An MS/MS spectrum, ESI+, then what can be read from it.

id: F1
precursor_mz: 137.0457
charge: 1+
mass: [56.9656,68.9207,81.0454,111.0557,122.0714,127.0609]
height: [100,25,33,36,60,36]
Ion formula probably C5H5N4O+. This scan alone may not settle the call. Some main peaks are unassigned, so the spectrum may be mixed. Retention time: 253 s. CE 35.

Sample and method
Organism: Mus musculus
Mass spectrometer: Thermo Q Exactive Orbitrap
Run details: treatment: 13C-glucose infusion of dam for 3 hours; genotype: wild type dam; health: normal pregnancy (euglycemic); material: fetal brain; time: embryonic day 15
Project: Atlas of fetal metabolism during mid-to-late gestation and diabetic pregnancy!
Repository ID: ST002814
